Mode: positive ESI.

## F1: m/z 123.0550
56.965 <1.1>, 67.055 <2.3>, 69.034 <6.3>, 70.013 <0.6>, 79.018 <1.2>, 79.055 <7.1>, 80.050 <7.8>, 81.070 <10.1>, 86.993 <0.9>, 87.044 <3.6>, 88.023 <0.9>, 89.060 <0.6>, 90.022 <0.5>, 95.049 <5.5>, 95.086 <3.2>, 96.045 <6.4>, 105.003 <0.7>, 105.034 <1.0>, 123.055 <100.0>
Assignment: Composition C6H7N2O+; not identified further. tR 1.9 min.

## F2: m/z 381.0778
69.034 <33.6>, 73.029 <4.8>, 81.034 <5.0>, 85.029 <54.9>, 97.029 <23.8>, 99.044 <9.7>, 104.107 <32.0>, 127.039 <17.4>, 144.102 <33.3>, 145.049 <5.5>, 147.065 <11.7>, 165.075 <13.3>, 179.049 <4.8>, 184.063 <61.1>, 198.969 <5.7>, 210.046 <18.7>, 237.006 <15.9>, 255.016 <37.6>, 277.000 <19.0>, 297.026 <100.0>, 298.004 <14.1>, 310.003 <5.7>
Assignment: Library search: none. Candidate ion formulas, none certain: C13H21N2O7S2+ (93% of fragment height). Low-mass fragments fit 104.107 C5H14NO+, 99.044 C5H7O2+, 97.029 C5H5O2+, 85.029 C4H5O2+, 69.034 C4H5O+. Commonly read as 104.107 (choline), though other structures fit. tR 1.9 min.

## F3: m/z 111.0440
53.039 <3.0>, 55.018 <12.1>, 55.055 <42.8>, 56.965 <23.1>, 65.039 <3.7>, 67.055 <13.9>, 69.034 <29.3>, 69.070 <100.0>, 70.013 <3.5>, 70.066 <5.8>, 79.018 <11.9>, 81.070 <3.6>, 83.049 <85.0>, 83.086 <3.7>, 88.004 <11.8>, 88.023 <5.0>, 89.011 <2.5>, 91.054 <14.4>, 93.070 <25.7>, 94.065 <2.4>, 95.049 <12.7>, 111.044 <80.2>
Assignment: Likely formula C6H6O2 ([M+H]+, ion C6H7O2+). Confidence 0.75. tR 1.9 min.
Fragment ions: 55.018 C3H3O+ (C3H4O lost); 55.055 C4H7+ (C2O2 lost); 67.055 C5H7+ (CO2 lost); 69.034 C4H5O+ (C2H2O lost); 79.018 C5H3O+ (CH4O lost); 83.049 C5H7O+ (CO lost); 111.044 C6H7O2+ (precursor)

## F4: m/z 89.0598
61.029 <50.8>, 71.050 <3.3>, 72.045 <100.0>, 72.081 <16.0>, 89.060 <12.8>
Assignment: Best ion formula, uncertain: C4H9O2+. This scan alone may not settle the call. Much of the strong signal is not assigned to this ion. tR 1.9 min.

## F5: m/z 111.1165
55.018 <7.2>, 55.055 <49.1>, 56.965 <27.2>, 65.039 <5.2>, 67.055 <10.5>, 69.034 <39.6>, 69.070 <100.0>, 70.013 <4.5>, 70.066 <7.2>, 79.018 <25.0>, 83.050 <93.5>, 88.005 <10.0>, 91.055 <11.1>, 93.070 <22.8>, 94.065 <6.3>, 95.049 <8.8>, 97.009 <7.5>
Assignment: Best ion formula, uncertain: C8H15+. tR 1.9 min.

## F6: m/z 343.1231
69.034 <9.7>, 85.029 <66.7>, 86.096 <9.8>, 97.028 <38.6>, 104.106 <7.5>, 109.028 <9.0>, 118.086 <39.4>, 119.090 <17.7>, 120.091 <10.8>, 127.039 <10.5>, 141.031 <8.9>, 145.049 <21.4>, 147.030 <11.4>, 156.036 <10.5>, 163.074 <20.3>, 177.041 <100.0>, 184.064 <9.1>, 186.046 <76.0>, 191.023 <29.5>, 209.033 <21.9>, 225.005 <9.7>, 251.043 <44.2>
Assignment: Best ion formula, uncertain: C12H23O11+. This scan alone may not settle the call. tR 1.9 min.

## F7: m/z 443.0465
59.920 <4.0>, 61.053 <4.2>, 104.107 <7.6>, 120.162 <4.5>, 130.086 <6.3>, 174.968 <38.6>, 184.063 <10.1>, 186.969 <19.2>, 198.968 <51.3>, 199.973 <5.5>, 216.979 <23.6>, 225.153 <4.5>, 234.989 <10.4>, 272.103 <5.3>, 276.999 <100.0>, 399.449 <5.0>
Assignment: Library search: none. Candidate ion formulas, none certain: C19H15N4O5S2+ (78% of fragment height). Low-mass fragments fit 104.107 C5H14NO+. tR 1.9 min.

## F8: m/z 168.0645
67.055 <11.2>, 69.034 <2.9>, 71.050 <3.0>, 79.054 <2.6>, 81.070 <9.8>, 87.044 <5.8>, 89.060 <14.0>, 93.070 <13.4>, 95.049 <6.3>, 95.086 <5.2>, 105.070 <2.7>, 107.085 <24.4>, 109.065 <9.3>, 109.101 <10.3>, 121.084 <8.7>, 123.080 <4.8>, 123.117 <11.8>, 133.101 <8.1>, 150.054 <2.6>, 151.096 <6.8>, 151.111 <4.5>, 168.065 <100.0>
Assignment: Likely formula C8H9NO3 ([M+H]+, ion C8H10NO3+). tR 1.9 min.

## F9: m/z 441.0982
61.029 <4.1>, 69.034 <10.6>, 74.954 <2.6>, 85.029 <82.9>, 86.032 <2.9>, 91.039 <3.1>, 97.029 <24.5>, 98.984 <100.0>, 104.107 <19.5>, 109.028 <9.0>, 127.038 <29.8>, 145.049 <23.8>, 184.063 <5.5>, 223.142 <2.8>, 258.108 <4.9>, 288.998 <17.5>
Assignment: Likely formula C12H25O15P ([M+H]+, ion C12H26O15P+). Confidence 0.84. tR 2.0 min.
Fragment ions: 61.029 C2H5O2+; 69.034 C4H5O+; 85.029 C4H5O2+; 97.029 C5H5O2+; 98.984 H4O4P+; 109.028 C6H5O2+; 127.038 C6H7O3+; 145.049 C6H9O4+

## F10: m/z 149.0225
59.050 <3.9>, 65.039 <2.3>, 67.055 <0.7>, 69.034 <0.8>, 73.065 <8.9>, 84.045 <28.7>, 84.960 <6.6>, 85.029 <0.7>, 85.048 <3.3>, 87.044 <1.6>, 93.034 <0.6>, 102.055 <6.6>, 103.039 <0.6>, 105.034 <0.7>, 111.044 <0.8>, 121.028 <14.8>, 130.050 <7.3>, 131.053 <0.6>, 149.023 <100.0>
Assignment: Best ion formula, uncertain: C8H5O3+. May be an in-source fragment. tR 2.0 min.

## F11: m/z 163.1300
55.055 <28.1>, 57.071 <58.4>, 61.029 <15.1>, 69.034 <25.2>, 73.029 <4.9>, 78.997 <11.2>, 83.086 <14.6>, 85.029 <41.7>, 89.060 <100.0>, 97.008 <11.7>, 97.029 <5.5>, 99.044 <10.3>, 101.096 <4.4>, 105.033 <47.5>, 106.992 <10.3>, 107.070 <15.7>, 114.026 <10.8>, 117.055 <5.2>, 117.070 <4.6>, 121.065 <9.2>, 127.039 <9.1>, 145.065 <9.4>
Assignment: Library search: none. Formula: undetermined. Low-mass fragments fit 89.060 C4H9O2+. Commonly read as 89.060 (polyethylene glycol unit), though other structures fit. tR 2.0 min.

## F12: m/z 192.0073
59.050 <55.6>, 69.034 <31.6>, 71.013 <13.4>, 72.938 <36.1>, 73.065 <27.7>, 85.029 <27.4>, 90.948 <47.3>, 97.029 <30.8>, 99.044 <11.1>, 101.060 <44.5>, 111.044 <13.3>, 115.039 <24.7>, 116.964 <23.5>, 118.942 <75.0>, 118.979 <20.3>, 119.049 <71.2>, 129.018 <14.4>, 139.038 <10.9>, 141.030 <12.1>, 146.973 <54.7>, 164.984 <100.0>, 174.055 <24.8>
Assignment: Likely iron adduct ion: FeC5H12O4+. Confidence 0.92. tR 2.0 min.

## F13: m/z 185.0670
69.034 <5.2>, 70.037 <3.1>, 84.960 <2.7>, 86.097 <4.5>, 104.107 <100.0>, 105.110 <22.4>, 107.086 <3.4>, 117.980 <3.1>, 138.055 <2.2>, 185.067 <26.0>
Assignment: [M+H]+ of C5H13NO4S, probably choline sulfate, C[N+](C)(C)CCOS(=O)(=O)[O-]. Class: Organic sulfuric acids and derivatives. What was isolated is the M+1 isotope of that ion. Confidence 0.76. tR 2.0 min.

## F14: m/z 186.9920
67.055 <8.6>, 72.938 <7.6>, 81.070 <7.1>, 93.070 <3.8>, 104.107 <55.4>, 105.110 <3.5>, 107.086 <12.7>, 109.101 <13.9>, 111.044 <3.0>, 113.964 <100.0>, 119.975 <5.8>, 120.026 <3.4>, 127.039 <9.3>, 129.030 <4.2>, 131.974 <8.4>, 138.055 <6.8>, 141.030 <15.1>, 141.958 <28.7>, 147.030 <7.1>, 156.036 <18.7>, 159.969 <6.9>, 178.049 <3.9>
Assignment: Likely iron adduct ion: FeC5H9NO3+. Confidence 0.86. tR 2.0 min.

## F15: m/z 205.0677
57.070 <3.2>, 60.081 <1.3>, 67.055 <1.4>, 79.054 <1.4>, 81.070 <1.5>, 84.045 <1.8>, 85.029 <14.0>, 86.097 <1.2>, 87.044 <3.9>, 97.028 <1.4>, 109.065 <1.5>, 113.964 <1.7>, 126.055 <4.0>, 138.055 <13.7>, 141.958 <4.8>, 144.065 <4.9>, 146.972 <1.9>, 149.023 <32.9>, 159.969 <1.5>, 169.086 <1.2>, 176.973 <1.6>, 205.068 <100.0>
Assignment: Best ion formula, uncertain: C6H14NaO6+. tR 2.0 min.

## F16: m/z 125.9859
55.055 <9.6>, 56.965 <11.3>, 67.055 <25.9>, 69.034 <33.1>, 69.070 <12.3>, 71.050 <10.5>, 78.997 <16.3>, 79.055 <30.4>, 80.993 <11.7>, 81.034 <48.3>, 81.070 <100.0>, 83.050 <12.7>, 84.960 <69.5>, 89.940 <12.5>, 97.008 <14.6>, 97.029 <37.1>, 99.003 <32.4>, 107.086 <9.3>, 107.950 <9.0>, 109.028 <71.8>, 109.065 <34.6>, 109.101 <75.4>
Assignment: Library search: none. Formula: undetermined. tR 2.0 min.

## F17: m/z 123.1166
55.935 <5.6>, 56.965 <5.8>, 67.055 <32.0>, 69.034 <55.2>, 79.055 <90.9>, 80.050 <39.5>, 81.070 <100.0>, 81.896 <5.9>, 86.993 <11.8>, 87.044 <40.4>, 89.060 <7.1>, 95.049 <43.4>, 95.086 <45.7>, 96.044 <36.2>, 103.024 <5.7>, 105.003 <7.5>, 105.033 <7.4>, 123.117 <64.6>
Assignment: Best ion formula, uncertain: C9H15+. Confidence 0.69. tR 2.0 min.
Fragment ions: 67.055 C5H7+ (C4H8 lost); 79.055 C6H7+ (C3H8 lost); 81.070 C6H9+ (C3H6 lost); 95.086 C7H11+ (C2H4 lost); 123.117 C9H15+ (precursor)

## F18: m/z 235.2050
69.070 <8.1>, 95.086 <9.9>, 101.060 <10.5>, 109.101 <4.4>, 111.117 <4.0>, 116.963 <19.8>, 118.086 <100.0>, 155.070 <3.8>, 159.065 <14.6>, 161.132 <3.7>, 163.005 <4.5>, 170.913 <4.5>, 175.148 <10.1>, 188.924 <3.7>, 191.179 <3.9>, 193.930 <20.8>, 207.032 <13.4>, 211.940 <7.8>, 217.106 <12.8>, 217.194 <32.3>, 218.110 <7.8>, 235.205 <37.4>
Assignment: Best ion formula, uncertain: C16H27O+. Much of the strong signal is not assigned to this ion. tR 2.1 min.

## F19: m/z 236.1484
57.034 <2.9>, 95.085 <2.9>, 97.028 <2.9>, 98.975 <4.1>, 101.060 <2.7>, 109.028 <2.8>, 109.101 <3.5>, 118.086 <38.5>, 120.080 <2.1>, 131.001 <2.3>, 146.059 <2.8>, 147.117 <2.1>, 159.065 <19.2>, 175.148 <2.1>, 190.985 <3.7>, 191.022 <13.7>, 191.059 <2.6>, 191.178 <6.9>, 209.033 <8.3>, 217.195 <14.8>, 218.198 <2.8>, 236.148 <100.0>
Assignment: Likely formula C10H22NO5 ([M]+, ion C10H22NO5+). This scan alone may not settle the call. Confidence 0.85. tR 2.1 min.
Possible structures for C10H22NO5 [M]+ (probability): C[N+](C)(C)CC(=O)OCC(CO)(CO)CO (in silico) (0.16); other (0.84)
Fragment ions: 57.034 C3H5O+; 95.085 C7H11+; 97.028 C5H5O2+; 101.060 C5H9O2+; 109.028 C6H5O2+; 109.101 C8H13+; 118.086 C5H12NO2+; 120.080 C8H10N+; 159.065 C7H11O4+ (C3H11NO lost); 236.148 C10H22NO5+ (precursor)

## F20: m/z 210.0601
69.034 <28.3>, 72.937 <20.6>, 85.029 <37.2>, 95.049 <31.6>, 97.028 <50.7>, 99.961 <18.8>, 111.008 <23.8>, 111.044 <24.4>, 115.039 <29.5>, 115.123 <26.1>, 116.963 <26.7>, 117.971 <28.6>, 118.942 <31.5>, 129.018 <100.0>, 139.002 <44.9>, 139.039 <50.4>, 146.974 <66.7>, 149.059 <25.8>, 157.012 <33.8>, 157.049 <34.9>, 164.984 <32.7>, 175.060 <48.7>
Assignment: Best ion formula, uncertain: C6H12NO7+. tR 2.1 min.

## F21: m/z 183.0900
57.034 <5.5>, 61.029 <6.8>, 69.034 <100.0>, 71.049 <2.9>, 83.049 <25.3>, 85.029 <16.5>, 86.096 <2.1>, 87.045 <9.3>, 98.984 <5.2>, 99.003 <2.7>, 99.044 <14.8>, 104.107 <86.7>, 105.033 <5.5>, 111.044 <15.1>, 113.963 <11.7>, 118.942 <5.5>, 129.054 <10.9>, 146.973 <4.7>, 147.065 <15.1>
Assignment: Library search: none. Formula: undetermined. Low-mass fragments fit 104.107 C5H14NO+, 61.029 C2H5O2+. Commonly read as 104.107 (choline), though other structures fit. tR 2.1 min.

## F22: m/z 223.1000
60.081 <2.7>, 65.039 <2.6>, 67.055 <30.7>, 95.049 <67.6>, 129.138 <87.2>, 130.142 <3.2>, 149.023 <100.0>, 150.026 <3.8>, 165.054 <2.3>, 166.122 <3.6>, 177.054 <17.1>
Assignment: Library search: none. Formula: undetermined. Low-mass fragments fit 67.055 C5H7+. tR 2.1 min.

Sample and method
Organisms in the study include: Bacteria, Fungi
MS platform: Q Exactive Plus
Preparation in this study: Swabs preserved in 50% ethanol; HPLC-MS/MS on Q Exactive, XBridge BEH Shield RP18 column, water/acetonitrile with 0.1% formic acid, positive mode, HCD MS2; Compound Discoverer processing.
Material: building material coupon swab
Setting: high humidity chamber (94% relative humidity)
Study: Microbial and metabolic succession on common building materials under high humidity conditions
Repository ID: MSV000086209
